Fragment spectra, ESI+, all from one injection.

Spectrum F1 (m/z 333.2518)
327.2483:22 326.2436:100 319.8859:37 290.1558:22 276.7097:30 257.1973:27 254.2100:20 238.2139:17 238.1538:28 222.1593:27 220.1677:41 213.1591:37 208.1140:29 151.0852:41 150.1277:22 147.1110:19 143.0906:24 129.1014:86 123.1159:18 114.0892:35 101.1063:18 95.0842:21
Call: Fragments with one fitting formula: 150.1277 C10H16N+, 101.1063 C5H13N2+. No confident formula. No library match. RT = 504 s

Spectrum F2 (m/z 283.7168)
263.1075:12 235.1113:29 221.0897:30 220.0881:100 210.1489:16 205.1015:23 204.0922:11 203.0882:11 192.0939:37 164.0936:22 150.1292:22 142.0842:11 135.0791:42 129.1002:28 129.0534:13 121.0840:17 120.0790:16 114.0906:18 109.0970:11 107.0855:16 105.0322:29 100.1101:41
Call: No confident formula. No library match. RT = 532 s

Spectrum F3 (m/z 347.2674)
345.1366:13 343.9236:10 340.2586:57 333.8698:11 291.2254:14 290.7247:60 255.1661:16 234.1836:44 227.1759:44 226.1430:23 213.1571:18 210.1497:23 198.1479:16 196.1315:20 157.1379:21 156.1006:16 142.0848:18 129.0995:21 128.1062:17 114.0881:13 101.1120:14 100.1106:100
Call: Fragments with one fitting formula: 100.1106 C6H14N+. No confident formula. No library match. RT = 548 s

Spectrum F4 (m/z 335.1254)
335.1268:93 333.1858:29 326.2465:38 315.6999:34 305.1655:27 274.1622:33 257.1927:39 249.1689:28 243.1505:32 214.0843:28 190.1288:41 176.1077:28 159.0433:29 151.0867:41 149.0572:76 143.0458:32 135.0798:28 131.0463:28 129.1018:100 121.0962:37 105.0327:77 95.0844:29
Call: No confident formula. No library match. RT = 549 s

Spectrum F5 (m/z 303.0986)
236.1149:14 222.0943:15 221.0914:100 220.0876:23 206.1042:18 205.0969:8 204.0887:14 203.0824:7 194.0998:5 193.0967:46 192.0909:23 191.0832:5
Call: Tentative composition C18H16NaO3+. This ion alone may not settle the call. (p = 0.86). RT = 560 s

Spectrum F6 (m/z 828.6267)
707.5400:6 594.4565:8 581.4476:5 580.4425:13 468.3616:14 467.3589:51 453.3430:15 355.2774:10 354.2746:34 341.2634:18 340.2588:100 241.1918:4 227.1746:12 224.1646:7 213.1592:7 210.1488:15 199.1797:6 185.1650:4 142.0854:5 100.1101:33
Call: Tentative composition C46H82N7O6+. (p = 0.51). RT = 571 s.
Peak assignments: 100.1101 = C6H14N+; 142.0854 = C7H12NO2+; 185.1650 = C10H21N2O+; 199.1797 = C11H23N2O+; 210.1488 = C12H20NO2+; 213.1592 = C11H21N2O2+; 224.1646 = C13H22NO2+; 241.1918 = C18H25+

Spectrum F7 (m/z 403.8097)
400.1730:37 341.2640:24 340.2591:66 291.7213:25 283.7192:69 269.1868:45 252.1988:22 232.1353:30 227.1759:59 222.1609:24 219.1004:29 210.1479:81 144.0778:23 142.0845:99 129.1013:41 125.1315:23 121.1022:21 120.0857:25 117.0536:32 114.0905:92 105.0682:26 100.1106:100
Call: Fragments with one fitting formula: 125.1315 C9H17+, 100.1106 C6H14N+. No confident formula. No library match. RT = 587 s

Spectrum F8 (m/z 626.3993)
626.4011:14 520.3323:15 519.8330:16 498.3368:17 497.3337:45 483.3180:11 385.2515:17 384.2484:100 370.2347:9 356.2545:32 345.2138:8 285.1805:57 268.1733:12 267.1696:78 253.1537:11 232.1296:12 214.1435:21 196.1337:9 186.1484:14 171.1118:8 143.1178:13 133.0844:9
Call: Formula candidates: C37H56NO7+ 0.11. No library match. RT = 594 s

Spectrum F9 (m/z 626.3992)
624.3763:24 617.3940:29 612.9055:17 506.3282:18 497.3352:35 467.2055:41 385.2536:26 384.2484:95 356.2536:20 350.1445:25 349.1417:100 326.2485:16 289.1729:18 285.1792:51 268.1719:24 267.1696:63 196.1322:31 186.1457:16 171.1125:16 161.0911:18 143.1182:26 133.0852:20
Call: Fragments with one fitting formula: 143.1182 C7H15N2O+. No confident formula. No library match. RT = 615 s

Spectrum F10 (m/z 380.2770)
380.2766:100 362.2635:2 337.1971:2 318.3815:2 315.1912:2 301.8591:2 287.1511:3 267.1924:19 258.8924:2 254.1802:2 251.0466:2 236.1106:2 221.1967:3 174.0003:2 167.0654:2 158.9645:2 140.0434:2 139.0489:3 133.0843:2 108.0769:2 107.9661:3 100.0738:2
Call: Likely formula C20H39NO4 ([M+Na]+, ion C20H39NNaO4+). Likely class: Carboxylic acids and derivatives. This ion alone may not settle the call. (p = 0.90). RT = 641 s.
Peak assignments: 100.0738 = C5H10NO+; 108.0769 = C5H11NNa+; 167.0654 = C7H12NaO3+; 362.2635 = C20H37NNaO3+ (loss of H2O); 380.2766 = precursor

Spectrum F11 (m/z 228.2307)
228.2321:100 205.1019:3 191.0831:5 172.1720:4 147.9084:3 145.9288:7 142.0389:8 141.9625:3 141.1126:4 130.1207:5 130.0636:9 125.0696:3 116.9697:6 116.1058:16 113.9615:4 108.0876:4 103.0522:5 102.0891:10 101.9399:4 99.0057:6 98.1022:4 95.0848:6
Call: Tentative composition C14H30NO+. RT = 652 s

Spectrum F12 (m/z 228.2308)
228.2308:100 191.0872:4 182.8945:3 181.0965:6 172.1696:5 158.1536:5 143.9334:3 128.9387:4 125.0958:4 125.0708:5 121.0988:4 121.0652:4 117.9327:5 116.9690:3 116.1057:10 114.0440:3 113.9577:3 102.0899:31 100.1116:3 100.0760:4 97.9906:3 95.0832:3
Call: [M+H]+ of C14H29NO; a weak lead is NN-Dimethyllauramide, CCCCCCCCCCCC(=O)N(C)C or something close to it. This scan alone may not settle the call. (p = 0.62). RT = 653 s.
Chance of each structure for C14H29NO [M+H]+: NN-Dimethyllauramide, CCCCCCCCCCCC(=O)N(C)C (0.62); Tetradecanamide, CCCCCCCCCCCCCC(N)=O (0.04); none of these (0.34)
Peak assignments: 95.0832 = C7H11+; 100.0760 = C5H10NO+; 100.1116 = C6H14N+; 102.0899 = C5H12NO+; 116.1057 = C6H14NO+; 121.0988 = C9H13+; 125.0958 = C8H13O+; 158.1536 = C9H20NO+ (loss of C5H10); 172.1696 = C10H22NO+ (loss of C4H8); 228.2308 = precursor

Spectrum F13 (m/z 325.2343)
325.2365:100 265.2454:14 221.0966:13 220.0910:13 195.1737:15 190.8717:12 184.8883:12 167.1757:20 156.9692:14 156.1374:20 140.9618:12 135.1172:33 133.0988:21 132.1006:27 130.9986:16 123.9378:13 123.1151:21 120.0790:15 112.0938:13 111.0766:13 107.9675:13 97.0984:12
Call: Fragments with one fitting formula: 135.1172 C10H15+, 97.0984 C7H13+. No confident formula. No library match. RT = 682 s

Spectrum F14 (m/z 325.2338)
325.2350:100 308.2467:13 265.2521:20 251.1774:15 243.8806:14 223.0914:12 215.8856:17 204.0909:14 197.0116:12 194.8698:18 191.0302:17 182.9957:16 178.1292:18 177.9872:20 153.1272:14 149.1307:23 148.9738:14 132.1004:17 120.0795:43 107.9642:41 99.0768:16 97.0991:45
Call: Fragments with one fitting formula: 97.0991 C7H13+. No confident formula. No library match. RT = 683 s

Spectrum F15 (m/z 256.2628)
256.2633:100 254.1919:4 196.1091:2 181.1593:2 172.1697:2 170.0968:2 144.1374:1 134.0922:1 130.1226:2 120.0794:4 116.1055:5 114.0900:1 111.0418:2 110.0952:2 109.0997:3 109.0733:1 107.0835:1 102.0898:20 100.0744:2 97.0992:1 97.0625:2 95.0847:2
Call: Likely formula C16H33NO ([M+H]+, ion C16H34NO+). Likely class: Fatty Acyls. (p = 0.94). RT = 728 s.
Chance of each structure for C16H33NO [M+H]+: Palmitamide, CCCCCCCCCCCCCCCC(N)=O (0.10); N,N-dimethyltetradecanamide, CCCCCCCCCCCCCC(=O)N(C)C (0.05); N-methylpentadecanamide, CCCCCCCCCCCCCCC(=O)NC (0.04); none of these (0.81)
Peak assignments: 95.0847 = C7H11+; 97.0625 = C6H9O+; 97.0992 = C7H13+; 100.0744 = C5H10NO+; 102.0898 = C5H12NO+; 107.0835 = C8H11+; 109.0997 = C8H13+; 110.0952 = C7H12N+; 114.0900 = C6H12NO+; 116.1055 = C6H14NO+; 130.1226 = C7H16NO+; 144.1374 = C8H18NO+; 172.1697 = C10H22NO+ (loss of C6H12); 256.2633 = precursor

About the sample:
Species: Xenorhabdus
MS platform: impact
Preparation in this study: Bacterial culture extracts analysed by UPLC-HRMS on a Bruker impact QTOF instrument.
Dataset: Xenorhabdus Photorhabdus GoetheUni
Keywords: Xenorhabdus, Photorhabus
